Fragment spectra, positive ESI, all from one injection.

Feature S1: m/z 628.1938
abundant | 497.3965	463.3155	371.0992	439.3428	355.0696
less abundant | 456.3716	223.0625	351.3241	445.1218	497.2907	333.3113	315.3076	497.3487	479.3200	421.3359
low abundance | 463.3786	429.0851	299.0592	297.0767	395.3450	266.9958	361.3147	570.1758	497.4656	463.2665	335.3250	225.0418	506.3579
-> Likely siloxane background ion. This scan alone may not settle the call. (p = 0.93). Eluted at 242 s.

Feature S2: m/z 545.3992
abundant | 415.3355 [C23H47N2O2S+]	527.3884 [C29H55N2O4S+ (loss of H2O)]	506.4213	391.2840
less abundant | 488.4126	545.3979 [precursor]	338.3074	149.0743 [C5H13N2OS+]	279.1586 [C16H23O4+]	149.0205	165.0895	195.0363
low abundance | 506.3201	312.2951	296.2917	391.3047	391.3268	267.2628	506.2122	445.0225	427.0295	510.3295	269.0130	527.4226	202.0993	151.0760	330.9695	391.3673
-> Tentative composition C29H57N2O5S+. This scan alone may not settle the call. (p = 0.72). Eluted at 246 s.

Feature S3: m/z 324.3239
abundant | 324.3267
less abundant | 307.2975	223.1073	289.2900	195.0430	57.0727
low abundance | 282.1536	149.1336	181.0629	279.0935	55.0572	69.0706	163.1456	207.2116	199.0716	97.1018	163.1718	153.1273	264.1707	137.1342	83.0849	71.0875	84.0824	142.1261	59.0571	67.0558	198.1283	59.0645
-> Tentative composition C21H42NO+. This scan alone may not settle the call. Eluted at 245 s.

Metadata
Sample origin: Rattus norvegicus
Preparation in this study: Lipid extraction from supraspinatus muscle.
Time: 60 days after surgery
Material: supraspinatus muscle
Health: rotator cuff tear
Setting: right shoulder
Study: Metabolomics Workbench ST000666 - GNPS - Rat Rotator Cuff Lipidomics
